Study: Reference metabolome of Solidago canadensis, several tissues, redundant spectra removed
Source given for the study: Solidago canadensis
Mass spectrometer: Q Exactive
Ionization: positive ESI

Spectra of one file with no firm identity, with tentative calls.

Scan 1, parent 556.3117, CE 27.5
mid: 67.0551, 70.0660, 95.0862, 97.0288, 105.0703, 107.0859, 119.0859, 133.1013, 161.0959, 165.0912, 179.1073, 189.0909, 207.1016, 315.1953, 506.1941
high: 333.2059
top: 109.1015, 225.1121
Tentative composition C28H46NO10+.
Assigned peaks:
- m/z 67.0551 C5H7+
- m/z 95.0862 C7H11+
- m/z 97.0288 C5H5O2+
- m/z 105.0703 C8H9+
- m/z 107.0859 C8H11+
- m/z 109.1015 C8H13+
- m/z 119.0859 C9H11+
- m/z 133.1013 C10H13+
- m/z 161.0959 C11H13O+
- m/z 165.0912 C10H13O2+
- m/z 179.1073 C11H15O2+
- m/z 189.0909 C12H13O2+
- m/z 207.1016 C12H15O3+
- m/z 225.1121 C12H17O4+
- m/z 315.1953 C20H27O3+
- m/z 333.2059 C20H29O4+

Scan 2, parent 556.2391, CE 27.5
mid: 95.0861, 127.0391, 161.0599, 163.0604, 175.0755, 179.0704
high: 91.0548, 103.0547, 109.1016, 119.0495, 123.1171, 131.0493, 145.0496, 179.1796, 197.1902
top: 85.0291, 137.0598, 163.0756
Tentatively Citrusin A, COc1cc(C=CCO)ccc1OC(CO)C(O)c1ccc(OC2OC(CO)C(O)C(O)C2O)c(OC)c1 or a related isomer (C26H34O12, [M+NH4]+).
Assigned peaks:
- m/z 85.0291 C4H5O2+
- m/z 91.0548 C7H7+
- m/z 95.0861 C7H11+
- m/z 103.0547 C8H7+
- m/z 109.1016 C8H13+
- m/z 119.0495 C8H7O+
- m/z 123.1171 C9H15+
- m/z 127.0391 C6H7O3+
- m/z 131.0493 C9H7O+
- m/z 137.0598 C8H9O2+
- m/z 145.0496 C6H9O4+
- m/z 161.0599 C10H9O2+
- m/z 163.0604 C6H11O5+
- m/z 163.0756 C10H11O2+
- m/z 175.0755 C11H11O2+
- m/z 179.0704 C10H11O3+
- m/z 179.1796 C13H23+
- m/z 197.1902 C13H25O+

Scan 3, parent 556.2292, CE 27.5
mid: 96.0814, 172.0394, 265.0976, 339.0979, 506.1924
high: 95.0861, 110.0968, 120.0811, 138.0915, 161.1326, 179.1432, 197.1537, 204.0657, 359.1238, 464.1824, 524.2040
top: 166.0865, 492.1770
Ion C28H34N3O9+, likely [M+H]+ of C28H33N3O9; structure open. Likely class: Tetrapyrroles and derivatives.
Assigned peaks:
- m/z 95.0861 C7H11+
- m/z 96.0814 C6H10N+
- m/z 110.0968 C7H12N+
- m/z 120.0811 C8H10N+
- m/z 138.0915 C8H12NO+
- m/z 161.1326 C12H17+
- m/z 166.0865 C9H12NO2+
- m/z 172.0394 C10H6NO2+
- m/z 179.1432 C12H19O+
- m/z 197.1537 C12H21O2+
- m/z 204.0657 C11H10NO3+
- m/z 265.0976 C16H13N2O2+
- m/z 339.0979 C18H15N2O5+
- m/z 359.1238 C18H19N2O6+ (loss of C10H15NO3)
- m/z 464.1824 C25H26N3O6+ (loss of C3H8O3)
- m/z 492.1770 C26H26N3O7+ (loss of C2H8O2)
- m/z 506.1924 C27H28N3O7+ (loss of CH6O2)
- m/z 524.2040 C27H30N3O8+ (loss of CH4O)

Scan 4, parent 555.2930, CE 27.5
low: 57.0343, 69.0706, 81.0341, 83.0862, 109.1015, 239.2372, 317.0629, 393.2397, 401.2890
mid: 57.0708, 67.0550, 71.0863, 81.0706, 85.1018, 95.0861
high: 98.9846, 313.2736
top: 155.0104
Probably LPI 16:0, C25H49O12P, as [M+H-H2O]+.
Assigned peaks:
- m/z 57.0343 C3H5O+
- m/z 57.0708 C4H9+
- m/z 67.0550 C5H7+
- m/z 69.0706 C5H9+
- m/z 71.0863 C5H11+
- m/z 81.0341 C5H5O+
- m/z 81.0706 C6H9+
- m/z 83.0862 C6H11+
- m/z 85.1018 C6H13+
- m/z 95.0861 C7H11+
- m/z 98.9846 H4O4P+
- m/z 109.1015 C8H13+
- m/z 155.0104 C3H8O5P+
- m/z 239.2372 C16H31O+
- m/z 313.2736 C19H37O3+
- m/z 317.0629 C9H18O10P+
- m/z 393.2397 C19H38O6P+ (loss of C6H10O5)

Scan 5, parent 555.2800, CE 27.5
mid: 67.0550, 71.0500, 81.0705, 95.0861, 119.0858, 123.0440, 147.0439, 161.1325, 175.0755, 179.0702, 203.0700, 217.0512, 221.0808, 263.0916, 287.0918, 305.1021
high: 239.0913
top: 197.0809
Tentative composition C28H43O11+.
Assigned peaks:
- m/z 67.0550 C5H7+
- m/z 71.0500 C4H7O+
- m/z 81.0705 C6H9+
- m/z 95.0861 C7H11+
- m/z 119.0858 C9H11+
- m/z 123.0440 C7H7O2+
- m/z 147.0439 C9H7O2+
- m/z 161.1325 C12H17+
- m/z 175.0755 C11H11O2+
- m/z 179.0702 C10H11O3+
- m/z 197.0809 C10H13O4+
- m/z 203.0700 C12H11O3+
- m/z 221.0808 C12H13O4+
- m/z 239.0913 C12H15O5+
- m/z 263.0916 C14H15O5+
- m/z 287.0918 C16H15O5+
- m/z 305.1021 C16H17O6+

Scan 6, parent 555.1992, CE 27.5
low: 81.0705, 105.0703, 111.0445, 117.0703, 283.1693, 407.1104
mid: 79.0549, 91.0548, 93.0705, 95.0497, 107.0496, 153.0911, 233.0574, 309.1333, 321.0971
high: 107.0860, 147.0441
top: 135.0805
Small ions: 135.0805 C9H11O+, 117.0703 C9H9+, 111.0445 C6H7O2+, 107.0860 C8H11+, 107.0496 C7H7O+, 105.0703 C8H9+, 95.0497 C6H7O+, 93.0705 C7H9+, 91.0548 C7H7+, 81.0705 C6H9+, 79.0549 C6H7+. Candidate ion formulas, none certain: C31H32NaO8+ 0.31.

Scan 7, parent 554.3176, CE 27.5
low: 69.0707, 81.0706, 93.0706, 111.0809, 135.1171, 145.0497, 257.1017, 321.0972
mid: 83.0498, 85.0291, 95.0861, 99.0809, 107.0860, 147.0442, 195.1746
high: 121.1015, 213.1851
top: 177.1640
Tentatively CC1=C(CCC(C)OC2OC(CO)C(O)C(O)C2O)C(C)(C)CC(OC2OC(CO)C(O)C(O)C2O)C1 or a related isomer (C25H44O12, [M+NH4]+).
Assigned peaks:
- m/z 69.0707 C5H9+
- m/z 81.0706 C6H9+
- m/z 83.0498 C5H7O+
- m/z 85.0291 C4H5O2+
- m/z 93.0706 C7H9+
- m/z 95.0861 C7H11+
- m/z 99.0809 C6H11O+
- m/z 107.0860 C8H11+
- m/z 111.0809 C7H11O+
- m/z 121.1015 C9H13+
- m/z 135.1171 C10H15+
- m/z 145.0497 C6H9O4+
- m/z 147.0442 C9H7O2+
- m/z 177.1640 C13H21+
- m/z 195.1746 C13H23O+
- m/z 213.1851 C13H25O2+
- m/z 257.1017 C12H17O6+

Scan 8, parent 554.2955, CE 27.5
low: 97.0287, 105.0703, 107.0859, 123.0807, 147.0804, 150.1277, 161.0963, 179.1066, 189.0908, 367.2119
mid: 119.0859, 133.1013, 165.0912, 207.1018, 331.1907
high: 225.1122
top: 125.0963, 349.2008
Candidate ion formulas, none certain: C28H44NO10+ 0.74. If C28H44NO10+: fragments: 367.2119 C20H31O6+, 349.2008 C20H29O5+, 331.1907 C20H27O4+, 225.1122 C12H17O4+, 207.1018 C12H15O3+, 189.0908 C12H13O2+, 179.1066 C11H15O2+, 165.0912 C10H13O2+, 161.0963 C11H13O+, 150.1277 C10H16N+, 147.0804 C10H11O+, 133.1013 C10H13+, 125.0963 C8H13O+, 123.0807 C8H11O+, 119.0859 C9H11+, 107.0859 C8H11+, 105.0703 C8H9+, 97.0287 C5H5O2+.

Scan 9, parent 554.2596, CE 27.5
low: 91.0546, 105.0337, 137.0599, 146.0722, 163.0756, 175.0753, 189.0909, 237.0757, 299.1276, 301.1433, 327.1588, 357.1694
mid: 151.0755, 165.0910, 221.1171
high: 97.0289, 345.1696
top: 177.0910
Likely COc1ccc(C2Oc3c(OC)cc(CCCO)cc3C2COC2OC(CO)C(O)C(O)C2O)cc1OC or a close isomer (C27H36O11, [M+NH4]+).
Assigned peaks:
- m/z 97.0289 C5H5O2+
- m/z 151.0755 C9H11O2+
- m/z 165.0910 C10H13O2+
- m/z 175.0753 C11H11O2+
- m/z 177.0910 C11H13O2+
- m/z 221.1171 C13H17O3+
- m/z 301.1433 C18H21O4+
- m/z 327.1588 C20H23O4+
- m/z 345.1696 C20H25O5+
Candidates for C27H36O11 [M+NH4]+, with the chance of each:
- COc1ccc(C2Oc3c(OC)cc(CCCO)cc3C2COC2OC(CO)C(O)C(O)C2O)cc1OC 0.48
- something else 0.52

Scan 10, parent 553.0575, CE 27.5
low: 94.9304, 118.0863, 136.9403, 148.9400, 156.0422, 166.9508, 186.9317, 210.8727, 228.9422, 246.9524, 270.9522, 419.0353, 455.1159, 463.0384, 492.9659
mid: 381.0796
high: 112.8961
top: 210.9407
Reads as inorganic or metal-containing ion.

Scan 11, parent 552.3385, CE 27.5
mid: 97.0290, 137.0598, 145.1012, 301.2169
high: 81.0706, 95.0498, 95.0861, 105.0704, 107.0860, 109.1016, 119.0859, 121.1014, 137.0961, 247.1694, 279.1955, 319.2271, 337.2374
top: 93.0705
Ion C26H50NO11+, likely [M+NH4]+ of C26H46O11; structure open.
Assigned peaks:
- m/z 81.0706 C6H9+
- m/z 93.0705 C7H9+
- m/z 95.0498 C6H7O+
- m/z 95.0861 C7H11+
- m/z 97.0290 C5H5O2+
- m/z 105.0704 C8H9+
- m/z 107.0860 C8H11+
- m/z 109.1016 C8H13+
- m/z 119.0859 C9H11+
- m/z 121.1014 C9H13+
- m/z 137.0598 C8H9O2+
- m/z 137.0961 C9H13O+
- m/z 145.1012 C11H13+
- m/z 247.1694 C16H23O2+
- m/z 279.1955 C17H27O3+
- m/z 301.2169 C20H29O2+

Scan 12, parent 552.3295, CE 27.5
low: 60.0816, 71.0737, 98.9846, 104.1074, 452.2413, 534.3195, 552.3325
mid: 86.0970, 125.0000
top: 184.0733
A weak lead: LPC 18:2;O2, C26H50NO9P, [M+H]+.
Assigned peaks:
- m/z 60.0816 C3H10N+
- m/z 86.0970 C5H12N+
- m/z 104.1074 C5H14NO+
- m/z 125.0000 C2H6O4P+
- m/z 184.0733 C5H15NO4P+
- m/z 552.3325 C26H51NO9P+ precursor

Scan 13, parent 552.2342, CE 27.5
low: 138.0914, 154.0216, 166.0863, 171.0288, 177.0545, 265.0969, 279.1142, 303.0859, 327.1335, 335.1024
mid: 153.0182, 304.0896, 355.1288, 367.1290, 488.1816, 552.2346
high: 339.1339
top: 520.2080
Ion C29H34N3O8+, likely [M+H]+ of C29H33N3O8; structure open. Likely class: Tetrapyrroles and derivatives.
Assigned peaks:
- m/z 138.0914 C8H12NO+
- m/z 153.0182 C7H5O4+
- m/z 166.0863 C9H12NO2+
- m/z 171.0288 C7H7O5+
- m/z 177.0545 C10H9O3+
- m/z 265.0969 C16H13N2O2+
- m/z 279.1142 C17H15N2O2+
- m/z 327.1335 C18H19N2O4+
- m/z 335.1024 C19H15N2O4+
- m/z 339.1339 C19H19N2O4+
- m/z 355.1288 C19H19N2O5+ (loss of C10H15NO3)
- m/z 367.1290 C20H19N2O5+ (loss of C9H15NO3)
- m/z 488.1816 C27H26N3O6+ (loss of C2H8O2)
- m/z 520.2080 C28H30N3O7+ (loss of CH4O)
- m/z 552.2346 C29H34N3O8+ precursor

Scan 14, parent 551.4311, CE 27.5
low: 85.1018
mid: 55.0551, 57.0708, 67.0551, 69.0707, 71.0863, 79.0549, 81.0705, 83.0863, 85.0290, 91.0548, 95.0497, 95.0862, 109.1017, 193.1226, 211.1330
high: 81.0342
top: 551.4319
Tentative composition C33H59O6+.
Assigned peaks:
- m/z 55.0551 C4H7+
- m/z 57.0708 C4H9+
- m/z 67.0551 C5H7+
- m/z 69.0707 C5H9+
- m/z 71.0863 C5H11+
- m/z 79.0549 C6H7+
- m/z 81.0342 C5H5O+
- m/z 81.0705 C6H9+
- m/z 83.0863 C6H11+
- m/z 85.0290 C4H5O2+
- m/z 85.1018 C6H13+
- m/z 91.0548 C7H7+
- m/z 95.0497 C6H7O+
- m/z 95.0862 C7H11+
- m/z 109.1017 C8H13+
- m/z 193.1226 C12H17O2+
- m/z 211.1330 C12H19O3+
- m/z 551.4319 C33H59O6+ precursor

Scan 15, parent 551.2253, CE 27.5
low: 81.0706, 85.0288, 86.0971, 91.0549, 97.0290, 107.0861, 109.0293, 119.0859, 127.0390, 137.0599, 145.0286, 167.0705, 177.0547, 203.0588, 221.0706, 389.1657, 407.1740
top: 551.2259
Small ions: 127.0390 C6H7O3+, 119.0859 C9H11+, 109.0293 C6H5O2+, 107.0861 C8H11+, 97.0290 C5H5O2+, 91.0549 C7H7+, 86.0971 C5H12N+, 85.0288 C4H5O2+, 81.0706 C6H9+. Commonly read as 91.0549 (benzyl or tropylium), 86.0971 (leucine or isoleucine immonium), though other structures fit.
